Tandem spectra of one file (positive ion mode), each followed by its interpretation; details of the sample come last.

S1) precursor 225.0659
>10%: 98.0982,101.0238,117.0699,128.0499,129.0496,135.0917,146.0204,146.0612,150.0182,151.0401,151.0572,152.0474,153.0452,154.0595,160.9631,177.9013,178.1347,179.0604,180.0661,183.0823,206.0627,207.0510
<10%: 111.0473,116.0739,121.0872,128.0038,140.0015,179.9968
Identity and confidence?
[M+H]+ of C13H8N2O2; best candidate, uncertain: phenazine-1-carboxylic acid, O=C(O)c1cccc2nc3ccccc3nc12. Much of the strong signal is not assigned to this ion. Retention 4.5 min.

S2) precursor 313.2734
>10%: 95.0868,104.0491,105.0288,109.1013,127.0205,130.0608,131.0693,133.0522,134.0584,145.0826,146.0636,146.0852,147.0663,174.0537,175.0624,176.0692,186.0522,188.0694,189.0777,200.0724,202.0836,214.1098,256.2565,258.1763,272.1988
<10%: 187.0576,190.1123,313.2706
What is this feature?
Fragments with one fitting formula: 109.1013 C8H13+, 104.0491 C7H6N+. Retention 8.3 min.

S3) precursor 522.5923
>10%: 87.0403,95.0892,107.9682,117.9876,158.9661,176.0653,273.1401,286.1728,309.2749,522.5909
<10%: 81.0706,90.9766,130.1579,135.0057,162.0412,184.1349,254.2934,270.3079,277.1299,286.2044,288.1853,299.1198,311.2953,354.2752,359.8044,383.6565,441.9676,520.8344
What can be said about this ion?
Ion formula probably C36H76N+. This scan alone may not settle the call. Retention 12.6 min.

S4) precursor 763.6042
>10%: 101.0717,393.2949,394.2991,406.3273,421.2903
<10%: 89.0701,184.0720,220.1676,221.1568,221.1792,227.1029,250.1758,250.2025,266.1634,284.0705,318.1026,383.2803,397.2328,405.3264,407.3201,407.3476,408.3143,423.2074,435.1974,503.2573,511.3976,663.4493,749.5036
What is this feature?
Fragments with one fitting formula: 101.0717 C4H9N2O+, 89.0701 C3H9N2O+. Retention 9.1 min.

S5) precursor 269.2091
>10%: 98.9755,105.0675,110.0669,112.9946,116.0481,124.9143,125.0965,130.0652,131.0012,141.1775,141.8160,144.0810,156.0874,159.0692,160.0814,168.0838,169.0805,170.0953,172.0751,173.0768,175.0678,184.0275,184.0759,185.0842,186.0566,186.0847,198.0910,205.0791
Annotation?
Unknown. Retention 6.8 min.

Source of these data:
Sample origin: Escherichia coli
MS platform: maXis
Preparation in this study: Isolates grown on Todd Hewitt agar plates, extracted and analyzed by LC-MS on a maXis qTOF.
Medium: Todd Hewitt agar
Material: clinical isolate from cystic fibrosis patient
Title: CF Strains Todd Hewitt Agar
Accession: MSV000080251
